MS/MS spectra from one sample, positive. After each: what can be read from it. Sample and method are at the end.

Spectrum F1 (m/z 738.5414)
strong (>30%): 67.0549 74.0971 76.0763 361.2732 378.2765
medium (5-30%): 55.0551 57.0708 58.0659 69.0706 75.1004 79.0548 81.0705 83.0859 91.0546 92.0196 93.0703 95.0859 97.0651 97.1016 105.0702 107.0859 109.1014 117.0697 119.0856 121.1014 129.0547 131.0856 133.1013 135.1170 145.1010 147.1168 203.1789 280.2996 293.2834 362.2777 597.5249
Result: Composition C42H77NO7P+; not identified further. Class: Glycerophospholipids. Retention 896 s.
Annotated peaks: 55.0551 C4H7+ | 57.0708 C4H9+ | 58.0659 C3H8N+ | 67.0549 C5H7+ | 69.0706 C5H9+ | 74.0971 C4H12N+ | 76.0763 C3H10NO+ | 79.0548 C6H7+ | 81.0705 C6H9+ | 83.0859 C6H11+ | 91.0546 C7H7+ | 93.0703 C7H9+ | 95.0859 C7H11+ | 97.0651 C6H9O+ | 97.1016 C7H13+ | 105.0702 C8H9+ | 107.0859 C8H11+ | 109.1014 C8H13+ | 117.0697 C9H9+ | 119.0856 C9H11+ | 121.1014 C9H13+ | 129.0547 C6H9O3+ | 131.0856 C10H11+ | 133.1013 C10H13+ | 135.1170 C10H15+ | 145.1010 C11H13+ | 147.1168 C11H15+ | 378.2765 C23H38O4+• | 597.5249 C40H69O3+

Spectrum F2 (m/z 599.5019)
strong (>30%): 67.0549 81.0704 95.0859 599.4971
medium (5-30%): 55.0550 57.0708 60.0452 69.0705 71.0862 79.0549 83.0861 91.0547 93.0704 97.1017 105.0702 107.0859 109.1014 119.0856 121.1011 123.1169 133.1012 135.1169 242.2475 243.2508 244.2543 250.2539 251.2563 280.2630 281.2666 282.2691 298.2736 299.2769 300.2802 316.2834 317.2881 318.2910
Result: Low-mass fragments fit 135.1169 C10H15+, 133.1012 C10H13+, 123.1169 C9H15+, 121.1011 C9H13+, 119.0856 C9H11+, 109.1014 C8H13+, 107.0859 C8H11+, 105.0702 C8H9+, 97.1017 C7H13+, 95.0859 C7H11+, 93.0704 C7H9+, 91.0547 C7H7+, 83.0861 C6H11+, 81.0704 C6H9+, 79.0549 C6H7+, 71.0862 C5H11+, 69.0705 C5H9+, 67.0549 C5H7+. No formula scored well. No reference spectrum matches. Retention 902 s.

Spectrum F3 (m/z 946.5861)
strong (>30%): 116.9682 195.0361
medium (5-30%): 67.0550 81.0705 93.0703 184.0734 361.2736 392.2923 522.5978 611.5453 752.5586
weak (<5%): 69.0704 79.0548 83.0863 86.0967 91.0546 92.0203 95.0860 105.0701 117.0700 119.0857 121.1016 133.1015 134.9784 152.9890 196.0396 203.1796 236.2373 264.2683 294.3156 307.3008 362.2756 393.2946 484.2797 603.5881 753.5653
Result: Low-mass fragments fit 93.0703 C7H9+, 81.0705 C6H9+. No formula scored well. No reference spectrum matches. Retention 915 s.

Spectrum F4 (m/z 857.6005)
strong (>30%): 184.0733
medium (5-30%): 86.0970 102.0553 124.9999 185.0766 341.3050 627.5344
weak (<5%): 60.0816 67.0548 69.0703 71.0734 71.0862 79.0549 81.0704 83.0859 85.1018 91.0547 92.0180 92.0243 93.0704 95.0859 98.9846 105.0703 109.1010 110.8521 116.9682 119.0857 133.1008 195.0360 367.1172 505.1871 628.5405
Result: Low-mass fragments fit 102.0553 C4H8NO2+, 86.0970 C5H12N+. No formula scored well. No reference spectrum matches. Retention 922 s.

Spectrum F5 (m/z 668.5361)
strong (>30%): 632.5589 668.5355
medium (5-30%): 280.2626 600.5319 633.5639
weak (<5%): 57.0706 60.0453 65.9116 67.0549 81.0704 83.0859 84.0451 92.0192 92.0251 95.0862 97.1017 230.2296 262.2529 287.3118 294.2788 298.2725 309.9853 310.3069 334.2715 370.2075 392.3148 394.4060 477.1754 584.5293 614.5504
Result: Low-mass fragments fit 95.0862 C7H11+, 92.0251 C4H2N3+, 84.0451 C4H6NO+, 81.0704 C6H9+. No formula scored well. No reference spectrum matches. Retention 944 s.

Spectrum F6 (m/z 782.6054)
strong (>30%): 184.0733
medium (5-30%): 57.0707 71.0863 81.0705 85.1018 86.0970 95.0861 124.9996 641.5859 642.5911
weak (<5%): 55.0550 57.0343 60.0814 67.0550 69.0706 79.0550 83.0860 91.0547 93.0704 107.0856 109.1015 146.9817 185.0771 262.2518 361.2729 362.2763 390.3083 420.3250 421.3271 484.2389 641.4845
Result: Tentative composition C45H85NO7P+. A better scan would help confirm this. Retention 944 s.
Annotated peaks: 57.0343 C3H5O+ | 57.0707 C4H9+ | 67.0550 C5H7+ | 71.0863 C5H11+ | 81.0705 C6H9+ | 85.1018 C6H13+ | 86.0970 C5H12N+ | 95.0861 C7H11+ | 124.9996 C2H6O4P+ | 184.0733 C5H15NO4P+

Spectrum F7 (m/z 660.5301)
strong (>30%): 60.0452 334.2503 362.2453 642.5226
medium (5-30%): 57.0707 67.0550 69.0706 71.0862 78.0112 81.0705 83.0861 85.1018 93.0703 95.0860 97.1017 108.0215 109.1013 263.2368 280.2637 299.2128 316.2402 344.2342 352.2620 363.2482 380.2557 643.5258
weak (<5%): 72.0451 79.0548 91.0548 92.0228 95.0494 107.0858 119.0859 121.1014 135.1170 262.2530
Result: Mass differences fit H2O to 642.5226. Ranked ion formulas (unconfirmed): C39H70N3O5+ (78% of fragment height). If right, neutral C39H69N3O5, [M+H]+. Assuming C39H70N3O5+: peaks explained: 642.5226 C39H68N3O4+, 380.2557 C20H34N3O4+, 362.2453 C20H32N3O3+, 344.2342 C20H30N3O2+, 334.2503 C19H32N3O2+, 316.2402 C19H30N3O+, 299.2128 C19H27N2O+, 280.2637 C18H34NO+, 119.0859 C9H11+, 109.1013 C8H13+, 97.1017 C7H13+, 95.0860 C7H11+, 93.0703 C7H9+, 91.0548 C7H7+, 85.1018 C6H13+, 83.0861 C6H11+, 81.0705 C6H9+, 71.0862 C5H11+, 69.0706 C5H9+, 67.0550 C5H7+, 60.0452 C2H6NO+, 57.0707 C4H9+. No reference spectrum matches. Retention 946 s.

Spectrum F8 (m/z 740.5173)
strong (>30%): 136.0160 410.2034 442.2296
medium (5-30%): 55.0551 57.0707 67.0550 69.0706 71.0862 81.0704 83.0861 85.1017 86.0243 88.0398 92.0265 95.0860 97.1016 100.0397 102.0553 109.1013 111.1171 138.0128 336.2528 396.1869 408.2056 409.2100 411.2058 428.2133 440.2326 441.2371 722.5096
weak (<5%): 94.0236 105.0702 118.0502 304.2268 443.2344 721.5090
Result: Mass differences fit H2O to 722.5096. Low-mass fragments fit 111.1171 C8H15+, 109.1013 C8H13+, 102.0553 C4H8NO2+, 100.0397 C4H6NO2+, 97.1016 C7H13+, 95.0860 C7H11+, 88.0398 C3H6NO2+, 86.0243 C3H4NO2+, 85.1017 C6H13+, 83.0861 C6H11+, 81.0704 C6H9+, 71.0862 C5H11+, 69.0706 C5H9+. No formula scored well. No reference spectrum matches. Retention 964 s.

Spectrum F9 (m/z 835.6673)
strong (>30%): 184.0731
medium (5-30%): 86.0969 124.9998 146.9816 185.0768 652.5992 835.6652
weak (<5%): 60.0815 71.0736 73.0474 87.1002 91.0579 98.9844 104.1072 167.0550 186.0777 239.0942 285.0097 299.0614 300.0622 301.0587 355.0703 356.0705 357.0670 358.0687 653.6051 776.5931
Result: Tentative composition C47H93N2NaO6P+. Retention 970 s.
Annotated peaks: 86.0969 C5H12N+ | 835.6652 precursor

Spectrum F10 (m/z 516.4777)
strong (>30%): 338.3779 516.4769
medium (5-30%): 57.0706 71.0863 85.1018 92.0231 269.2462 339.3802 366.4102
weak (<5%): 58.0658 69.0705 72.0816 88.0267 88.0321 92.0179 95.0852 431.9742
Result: Low-mass fragments fit 85.1018 C6H13+, 71.0863 C5H11+. No formula scored well. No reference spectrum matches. Retention 975 s.

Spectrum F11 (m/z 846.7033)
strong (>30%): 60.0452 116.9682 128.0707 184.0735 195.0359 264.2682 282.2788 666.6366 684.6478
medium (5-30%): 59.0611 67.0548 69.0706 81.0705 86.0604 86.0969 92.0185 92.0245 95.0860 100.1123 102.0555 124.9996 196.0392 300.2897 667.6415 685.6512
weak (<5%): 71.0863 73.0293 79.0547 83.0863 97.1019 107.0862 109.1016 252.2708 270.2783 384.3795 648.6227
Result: Low-mass fragments fit 128.0707 C6H10NO2+, 102.0555 C4H8NO2+, 100.1123 C6H14N+, 95.0860 C7H11+, 92.0245 C4H2N3+, 86.0969 C5H12N+, 86.0604 C4H8NO+, 81.0705 C6H9+, 69.0706 C5H9+, 67.0548 C5H7+. No formula scored well. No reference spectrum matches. Retention 976 s.

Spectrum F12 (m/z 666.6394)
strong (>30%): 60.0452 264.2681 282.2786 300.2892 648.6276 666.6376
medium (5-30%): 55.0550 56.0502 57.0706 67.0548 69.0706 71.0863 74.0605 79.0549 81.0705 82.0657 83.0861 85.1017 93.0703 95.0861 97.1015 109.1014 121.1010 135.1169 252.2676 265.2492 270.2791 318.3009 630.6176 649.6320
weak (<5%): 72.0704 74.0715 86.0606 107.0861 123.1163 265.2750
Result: Tentatively the lipid Cer 42:1;O3 (C42H83NO4, [M+H]+). Retention 978 s.

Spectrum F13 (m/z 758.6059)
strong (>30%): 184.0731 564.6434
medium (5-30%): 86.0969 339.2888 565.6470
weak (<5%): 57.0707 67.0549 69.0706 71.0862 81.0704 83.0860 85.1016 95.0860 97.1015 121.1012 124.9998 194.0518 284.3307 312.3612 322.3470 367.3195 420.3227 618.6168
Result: Tentative composition C43H85NO7P+. Retention 979 s.

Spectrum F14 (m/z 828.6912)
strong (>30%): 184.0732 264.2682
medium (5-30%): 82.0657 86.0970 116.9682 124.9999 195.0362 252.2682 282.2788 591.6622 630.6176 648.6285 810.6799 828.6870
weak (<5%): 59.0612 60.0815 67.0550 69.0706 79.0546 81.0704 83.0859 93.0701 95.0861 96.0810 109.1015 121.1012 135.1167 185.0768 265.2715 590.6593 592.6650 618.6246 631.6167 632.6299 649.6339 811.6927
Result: Mass differences fit C6H12O6 to 648.6285. Low-mass fragments fit 86.0970 C5H12N+, 82.0657 C5H8N+. No formula scored well. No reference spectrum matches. Retention 990 s.

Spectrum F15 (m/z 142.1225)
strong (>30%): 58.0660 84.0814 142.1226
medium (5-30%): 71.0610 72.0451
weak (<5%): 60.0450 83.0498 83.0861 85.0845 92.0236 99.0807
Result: Likely formula C8H15NO ([M+H]+, ion C8H16NO+). Retention 990 s.
Annotated peaks: 58.0660 C3H8N+ (loss of C5H8O) | 72.0451 C3H6NO+ (loss of C5H10) | 84.0814 C5H10N+ (loss of C3H6O) | 142.1226 precursor

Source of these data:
Organism: Homo sapiens
MS platform: Q-Exactive MS
Study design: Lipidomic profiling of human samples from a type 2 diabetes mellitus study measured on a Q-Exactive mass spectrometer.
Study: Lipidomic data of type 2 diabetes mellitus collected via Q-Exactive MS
Tags: metabolomics
